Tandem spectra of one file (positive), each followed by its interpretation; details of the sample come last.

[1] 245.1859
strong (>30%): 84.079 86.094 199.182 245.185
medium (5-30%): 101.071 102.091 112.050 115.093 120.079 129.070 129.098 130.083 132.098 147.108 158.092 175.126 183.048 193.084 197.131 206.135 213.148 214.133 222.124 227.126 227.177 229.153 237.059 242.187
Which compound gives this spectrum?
Ion C12H25N2O3+, likely [M+H]+ of C12H24N2O3; structure open. Some main peaks are unassigned, so the spectrum may be mixed. Elutes at 141 s.

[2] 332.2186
strong (>30%): 86.094 173.127 201.122 [C9H17N2O3+] 215.140 [C13H17N3+•] 233.150 [C13H19N3O+•] 332.217 [precursor]
medium (5-30%): 116.069 120.079 128.106 [C7H14NO+] 129.101 [C6H13N2O+] 130.047 130.063 132.100 136.076 141.099 142.122 [C8H16NO+] 143.118 157.138 159.090 [C10H11N2+] 169.097 [C8H13N2O2+] 174.132 187.109 187.143 [C9H19N2O2+] 188.070 188.143 [C13H18N+] 197.131 202.127 205.097 213.163 219.135 [C12H17N3O+•] 234.154 263.140 314.204 316.167 330.241
weak (<5%): 330.207
Which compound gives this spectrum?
Tentative composition C15H30N3O5+. This scan alone may not settle the call. (p = 0.78). Elutes at 141 s.
Ranked candidates for C15H29N3O5 [M+H]+: Ser-Leu-Leu, CC(C)CC(NC(=O)C(CC(C)C)NC(=O)C(N)CO)C(=O)O 0.10; Ser-Ile-Leu, CCC(C)C(NC(=O)C(N)CO)C(=O)NC(CC(C)C)C(=O)O 0.04; Ser-Leu-Ile, CCC(C)C(NC(=O)C(CC(C)C)NC(=O)C(N)CO)C(=O)O 0.04; Ser-Ile-Ile, CCC(C)C(NC(=O)C(NC(=O)C(N)CO)C(C)CC)C(=O)O 0.03; other 0.79

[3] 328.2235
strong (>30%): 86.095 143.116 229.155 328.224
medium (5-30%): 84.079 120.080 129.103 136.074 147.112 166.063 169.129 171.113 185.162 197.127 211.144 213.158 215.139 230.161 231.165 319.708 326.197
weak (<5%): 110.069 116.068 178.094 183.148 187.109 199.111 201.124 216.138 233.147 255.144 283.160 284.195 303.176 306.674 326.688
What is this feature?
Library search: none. Formula: undetermined. Fragments with one fitting formula: 147.112 C6H15N2O2+, 120.080 C8H10N+. Elutes at 141 s.

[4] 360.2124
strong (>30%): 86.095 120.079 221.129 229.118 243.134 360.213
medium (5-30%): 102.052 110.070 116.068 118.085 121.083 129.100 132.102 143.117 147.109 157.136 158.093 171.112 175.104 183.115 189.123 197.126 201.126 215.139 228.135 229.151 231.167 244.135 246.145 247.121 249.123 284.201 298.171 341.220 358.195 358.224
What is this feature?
Ion formula C16H30N3O6+; adduct and structure open. This scan alone may not settle the call. Elutes at 144 s.

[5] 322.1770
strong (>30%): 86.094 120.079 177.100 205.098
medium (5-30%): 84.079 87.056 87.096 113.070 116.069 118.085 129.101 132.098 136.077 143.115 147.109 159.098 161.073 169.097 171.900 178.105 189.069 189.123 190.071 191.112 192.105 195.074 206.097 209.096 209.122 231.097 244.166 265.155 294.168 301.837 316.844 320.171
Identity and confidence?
Tentative composition C16H24N3O4+. This scan alone may not settle the call. Elutes at 145 s.

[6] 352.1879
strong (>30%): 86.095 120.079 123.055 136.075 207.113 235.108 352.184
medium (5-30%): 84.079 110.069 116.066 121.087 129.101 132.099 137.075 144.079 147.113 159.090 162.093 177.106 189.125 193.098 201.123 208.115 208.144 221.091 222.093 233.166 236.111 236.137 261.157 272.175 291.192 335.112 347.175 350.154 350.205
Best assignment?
Tentative composition C17H26N3O5+. This scan alone may not settle the call. Elutes at 145 s.

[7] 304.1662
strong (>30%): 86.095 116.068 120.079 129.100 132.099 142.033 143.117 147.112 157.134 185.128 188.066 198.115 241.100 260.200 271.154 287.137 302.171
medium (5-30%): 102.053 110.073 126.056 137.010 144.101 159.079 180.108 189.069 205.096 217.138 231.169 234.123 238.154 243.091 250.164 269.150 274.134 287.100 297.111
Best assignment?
Ion formula C16H22N3O3+; adduct and structure open. This scan alone may not settle the call. Elutes at 145 s.

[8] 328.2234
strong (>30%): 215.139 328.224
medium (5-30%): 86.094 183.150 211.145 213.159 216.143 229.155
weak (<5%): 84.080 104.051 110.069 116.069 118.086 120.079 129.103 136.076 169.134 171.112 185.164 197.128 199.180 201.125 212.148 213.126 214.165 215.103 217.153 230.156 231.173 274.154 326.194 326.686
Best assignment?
Ion formula C16H30N3O4+; adduct and structure open. This scan alone may not settle the call. Elutes at 146 s.

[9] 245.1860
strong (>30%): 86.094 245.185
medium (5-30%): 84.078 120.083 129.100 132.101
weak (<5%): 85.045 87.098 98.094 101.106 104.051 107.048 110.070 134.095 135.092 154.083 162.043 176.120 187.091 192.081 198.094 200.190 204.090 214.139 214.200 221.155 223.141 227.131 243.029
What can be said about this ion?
Ion formula C12H25N2O3+; adduct and structure open. This scan alone may not settle the call. Elutes at 146 s.

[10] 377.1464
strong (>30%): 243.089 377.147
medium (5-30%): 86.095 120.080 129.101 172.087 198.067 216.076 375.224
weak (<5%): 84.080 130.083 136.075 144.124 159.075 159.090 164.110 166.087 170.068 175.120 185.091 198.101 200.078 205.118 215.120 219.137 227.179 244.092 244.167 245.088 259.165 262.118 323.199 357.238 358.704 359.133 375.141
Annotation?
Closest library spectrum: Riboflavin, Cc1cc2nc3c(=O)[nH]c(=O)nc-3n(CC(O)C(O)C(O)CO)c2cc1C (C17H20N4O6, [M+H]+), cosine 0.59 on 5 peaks; too weak to name it. Tentative formulas, best first: C17H21N4O6+ (score 0.10, explains 62%). Fragments with one fitting formula: 159.075 C6H11N2O3+, 144.124 C5H14N5+, 120.080 C8H10N+. Elutes at 146 s.

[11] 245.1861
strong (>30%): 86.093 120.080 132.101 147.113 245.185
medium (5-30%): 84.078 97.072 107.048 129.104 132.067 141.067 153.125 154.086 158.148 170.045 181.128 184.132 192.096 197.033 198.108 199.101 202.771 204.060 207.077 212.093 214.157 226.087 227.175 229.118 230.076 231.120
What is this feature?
Ion C12H25N2O3+, likely [M+H]+ of C12H24N2O3; structure open. Elutes at 147 s.

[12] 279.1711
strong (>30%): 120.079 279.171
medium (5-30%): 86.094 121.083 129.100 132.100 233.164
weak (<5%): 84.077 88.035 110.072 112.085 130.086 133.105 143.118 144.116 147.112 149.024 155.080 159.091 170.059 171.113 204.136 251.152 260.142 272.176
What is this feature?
Ion formula C15H23N2O3+; adduct and structure open. This scan alone may not settle the call. Elutes at 148 s.

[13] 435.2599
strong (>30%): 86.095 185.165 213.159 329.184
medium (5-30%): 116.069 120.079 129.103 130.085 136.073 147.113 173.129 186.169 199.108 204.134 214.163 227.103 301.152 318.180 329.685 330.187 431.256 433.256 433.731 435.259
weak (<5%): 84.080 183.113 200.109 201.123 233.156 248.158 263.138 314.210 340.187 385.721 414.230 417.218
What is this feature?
Tentative composition C22H35N4O5+. This scan alone may not settle the call. Elutes at 149 s.

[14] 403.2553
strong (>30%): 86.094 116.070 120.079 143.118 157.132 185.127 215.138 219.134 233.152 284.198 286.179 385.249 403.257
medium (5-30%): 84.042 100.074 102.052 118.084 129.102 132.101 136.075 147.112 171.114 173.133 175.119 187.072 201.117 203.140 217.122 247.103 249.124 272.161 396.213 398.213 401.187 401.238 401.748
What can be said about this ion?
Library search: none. Formula: undetermined. Fragments with one fitting formula: 147.112 C6H15N2O2+, 129.102 C6H13N2O+, 116.070 C5H10NO2+. Elutes at 149 s.

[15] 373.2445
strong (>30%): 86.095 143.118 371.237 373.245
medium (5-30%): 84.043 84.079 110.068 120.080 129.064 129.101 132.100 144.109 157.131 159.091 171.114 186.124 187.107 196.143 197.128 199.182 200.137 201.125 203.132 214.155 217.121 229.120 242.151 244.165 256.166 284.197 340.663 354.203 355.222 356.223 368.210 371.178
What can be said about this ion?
Tentative composition C17H33N4O5+. This scan alone may not settle the call. Elutes at 149 s.

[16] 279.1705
strong (>30%): 120.079 [C8H10N+] 279.170 [precursor]
medium (5-30%): 86.094 121.082 132.100
weak (<5%): 84.080 89.045 103.046 129.098 143.121 158.086 160.089 175.118 197.105 216.137 225.158 233.164 241.753 245.117 260.192 263.150 270.191 272.148 277.192
What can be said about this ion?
Ion C15H23N2O3+, likely [M+H]+ of C15H22N2O3; structure open. Likely class: Carboxylic acids and derivatives. This scan alone may not settle the call. (p = 0.86). Elutes at 150 s.

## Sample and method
Organism or sample type: Mus musculus
Mass spectrometer: maXis
Study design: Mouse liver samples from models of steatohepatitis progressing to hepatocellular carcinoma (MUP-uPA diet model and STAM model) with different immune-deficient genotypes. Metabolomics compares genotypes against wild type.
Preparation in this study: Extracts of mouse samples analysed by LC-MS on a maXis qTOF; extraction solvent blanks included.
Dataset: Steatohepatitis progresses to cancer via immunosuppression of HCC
Keywords: HCC, NAFLD, NASH
